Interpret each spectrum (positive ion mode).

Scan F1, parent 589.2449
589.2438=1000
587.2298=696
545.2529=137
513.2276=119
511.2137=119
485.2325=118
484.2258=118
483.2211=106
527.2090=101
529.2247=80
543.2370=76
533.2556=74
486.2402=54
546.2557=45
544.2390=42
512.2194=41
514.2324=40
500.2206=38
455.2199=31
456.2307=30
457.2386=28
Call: Ion formula probably C35H33N4O5+. Retention 9.0 min.

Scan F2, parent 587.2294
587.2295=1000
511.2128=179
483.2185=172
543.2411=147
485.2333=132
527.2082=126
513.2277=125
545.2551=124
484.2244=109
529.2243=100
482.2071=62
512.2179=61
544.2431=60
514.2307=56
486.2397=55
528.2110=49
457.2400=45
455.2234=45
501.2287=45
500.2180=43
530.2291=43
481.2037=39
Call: Mass differences fit CO2 to 543.2411, C2H4O2 to 527.2082, C2H2O3 to 513.2277, C3H2O3 to 501.2287. No formula scored well. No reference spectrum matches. Retention 9.0 min.

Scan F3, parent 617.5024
474.4677=1000 (C32H60NO+)
492.4781=942 (C32H62NO2+)
264.2685=826 (C18H34N+)
540.0059=758
475.4734=322
493.4820=293
477.9879=293
252.2330=272 (C16H30NO+)
393.9722=217
558.0150=215
265.2720=208
475.9956=126
415.9770=110
253.2365=100
331.9520=81
476.4720=78
351.9618=77
455.9889=72
413.9745=67
121.1022=62 (C9H13+)
135.1170=59 (C10H15+)
391.9753=55
Call: Ion formula probably C34H70N2O5P+. Likely class: Sphingolipids. Confidence 0.87. Retention 9.3 min.

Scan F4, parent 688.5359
264.2693=1000 (C18H34N+)
184.0731=230 (C9H12O4+•)
490.4632=209 (C32H60NO2+)
252.2686=203 (C17H34N+)
265.2716=194
508.4733=122 (C32H62NO3+)
282.2804=121 (C18H36NO+)
478.4618=80 (C31H60NO2+)
491.4659=60
244.2257=52
492.4768=50 (C32H62NO2+)
670.5266=49 (C38H72NO8+ loss of H2O)
509.4748=48
479.4643=45 (C35H59+)
688.5327=41 (C38H74NO9+ (precursor))
Call: Tentatively the lipid HexCer 32:1;O3 (C38H73NO9, [M+H]+). Confidence 0.68. Retention 9.4 min.

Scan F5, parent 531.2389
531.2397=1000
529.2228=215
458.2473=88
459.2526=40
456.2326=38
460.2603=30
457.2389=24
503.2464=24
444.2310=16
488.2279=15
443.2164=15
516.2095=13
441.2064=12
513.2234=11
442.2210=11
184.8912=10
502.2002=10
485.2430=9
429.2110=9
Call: Ion formula probably C33H31N4O3+. Retention 9.4 min.

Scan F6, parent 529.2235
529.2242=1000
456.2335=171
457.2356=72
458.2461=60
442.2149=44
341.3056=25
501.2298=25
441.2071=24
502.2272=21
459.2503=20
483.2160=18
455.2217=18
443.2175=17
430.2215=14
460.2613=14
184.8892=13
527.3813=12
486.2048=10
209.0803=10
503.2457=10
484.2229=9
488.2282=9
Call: Ion formula probably C33H29N4O3+. A better scan would help confirm this. Retention 9.5 min.

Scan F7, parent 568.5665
550.5562=1000 (C36H72NO2+ loss of H2O)
340.3584=823 (C22H46NO+)
322.3480=542 (C22H44N+)
551.5561=469
228.2332=457 (C14H30NO+)
341.3592=298
323.3547=154
310.3466=131 (C21H44N+)
568.5672=124 (C36H74NO3+ (precursor))
532.5496=119
358.3680=98 (C22H48NO2+)
552.5605=95
300.2911=92 (C18H38NO2+)
95.0854=76 (C7H11+)
229.2382=73
342.3636=64
81.0694=63 (C6H9+)
314.2747=61
184.8904=54
284.2956=50 (C18H38NO+)
266.2872=49
Call: Likely the lipid Cer 36:0;O2 (C36H73NO3, [M+H]+). Confidence 0.79. Retention 9.5 min.

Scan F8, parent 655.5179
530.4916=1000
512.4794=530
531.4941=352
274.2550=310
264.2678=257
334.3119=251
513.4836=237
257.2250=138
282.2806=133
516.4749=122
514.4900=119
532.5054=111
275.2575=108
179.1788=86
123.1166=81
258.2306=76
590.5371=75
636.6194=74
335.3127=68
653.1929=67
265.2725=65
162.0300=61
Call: Small ions: 123.1166 C9H15+. No formula scored well. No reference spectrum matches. Retention 9.7 min.

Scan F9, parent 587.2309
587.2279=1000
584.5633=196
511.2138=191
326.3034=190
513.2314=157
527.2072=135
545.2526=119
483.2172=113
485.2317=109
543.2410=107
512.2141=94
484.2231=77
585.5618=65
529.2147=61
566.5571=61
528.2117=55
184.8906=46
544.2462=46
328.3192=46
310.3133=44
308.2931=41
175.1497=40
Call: Mass differences fit CO2 to 543.2410, C2H2O3 to 513.2314. No formula scored well. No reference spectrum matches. Retention 9.8 min.

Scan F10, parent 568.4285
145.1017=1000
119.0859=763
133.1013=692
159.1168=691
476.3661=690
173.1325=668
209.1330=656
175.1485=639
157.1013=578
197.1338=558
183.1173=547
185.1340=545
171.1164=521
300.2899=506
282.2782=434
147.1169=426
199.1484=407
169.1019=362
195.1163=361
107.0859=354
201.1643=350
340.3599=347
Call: Small ions: 173.1325 C13H17+, 171.1164 C13H15+, 169.1019 C13H13+, 159.1168 C12H15+, 157.1013 C12H13+, 147.1169 C11H15+, 145.1017 C11H13+, 133.1013 C10H13+, 119.0859 C9H11+, 107.0859 C8H11+. Tentative formulas, best first: C36H59NO2P+ (96% of fragment height). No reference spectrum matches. Retention 9.9 min.

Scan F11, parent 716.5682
264.2695=1000 (C18H34N+)
252.2686=229 (C17H34N+)
518.4922=216 (C34H64NO2+)
265.2729=210
536.5046=152 (C34H66NO3+)
282.2808=120 (C18H36NO+)
184.0737=103 (C9H12O4+•)
698.5615=86 (C40H76NO8+ loss of H2O)
519.4969=82
506.4930=81 (C33H64NO2+)
272.2595=71 (C16H34NO2+)
520.5046=69
537.5095=48
Call: Likely the lipid HexCer 34:1;O3 (C40H77NO9, [M+H]+). Confidence 0.71. Retention 10.0 min.

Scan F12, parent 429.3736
165.0917=1000 (C10H13O2+)
163.1119=261 (C11H15O+)
177.0904=212 (C11H13O2+)
191.1072=164 (C12H15O2+)
429.3717=162 (C29H49O2+ (precursor))
205.1208=160
90.9767=152
149.0969=134 (C10H13O+)
166.0950=125
158.9634=110
427.3104=90
135.0815=77 (C9H11O+)
145.1030=71
175.1119=70 (C12H15O+)
233.1597=62
226.9523=58
219.1369=56
184.8924=52
159.1166=51 (C12H15+)
315.1143=49
135.1185=47
242.8498=43
Call: Ion formula C29H49O2+; adduct and structure open. A better scan would help confirm this. Confidence 0.96. Retention 10.4 min.

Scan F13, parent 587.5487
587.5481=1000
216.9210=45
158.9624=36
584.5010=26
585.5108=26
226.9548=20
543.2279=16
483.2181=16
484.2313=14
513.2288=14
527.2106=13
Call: Reads as inorganic or metal-containing ion. A better scan would help confirm this. Confidence 0.78. Retention 11.0 min.

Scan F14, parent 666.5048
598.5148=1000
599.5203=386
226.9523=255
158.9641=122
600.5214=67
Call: Reads as inorganic or metal-containing ion. Confidence 0.80. Retention 11.5 min.

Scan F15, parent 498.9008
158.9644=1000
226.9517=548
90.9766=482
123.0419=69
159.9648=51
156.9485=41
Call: Reads as salt cluster ion (C7H3O10F6Na6+). Confidence 0.96. Retention 11.6 min.

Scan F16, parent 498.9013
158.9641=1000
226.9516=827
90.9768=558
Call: Reads as salt cluster ion (C7H3O10F6Na6+). Confidence 0.96. Retention 11.6 min.

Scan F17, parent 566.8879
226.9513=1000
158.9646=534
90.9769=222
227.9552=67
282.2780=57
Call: Reads as inorganic or metal-containing ion. Confidence 0.80. Retention 11.7 min.

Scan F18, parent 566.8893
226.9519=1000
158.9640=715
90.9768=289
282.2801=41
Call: Reads as inorganic or metal-containing ion. Confidence 0.80. Retention 11.9 min.

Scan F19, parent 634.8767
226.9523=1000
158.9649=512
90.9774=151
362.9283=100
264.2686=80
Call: Reads as inorganic or metal-containing ion. Confidence 0.80. Retention 11.9 min.

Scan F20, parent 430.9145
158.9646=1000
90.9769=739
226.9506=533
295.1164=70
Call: Reads as salt cluster ion (C6H6O12Na7+). Confidence 0.84. Retention 11.9 min.

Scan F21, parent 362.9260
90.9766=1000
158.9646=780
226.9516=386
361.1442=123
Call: Reads as inorganic or metal-containing ion. Confidence 0.80. Retention 12.0 min.

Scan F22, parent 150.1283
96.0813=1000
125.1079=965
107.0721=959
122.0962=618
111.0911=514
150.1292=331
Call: Ion formula probably C10H16N+. A better scan would help confirm this. Retention 12.0 min.

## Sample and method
Source: Kyphosus
MS platform: maXis
Study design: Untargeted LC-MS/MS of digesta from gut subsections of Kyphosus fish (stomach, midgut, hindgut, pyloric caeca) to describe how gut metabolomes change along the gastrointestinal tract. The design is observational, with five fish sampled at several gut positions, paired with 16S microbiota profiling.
Run details: material: gut digesta; method: polar C18, ESI positive, DDA, maXis HD; gut section: midgut 3; extract: 50% MeOH/H2O
Data set: Fishgut Samples from Kona June 2019
Repository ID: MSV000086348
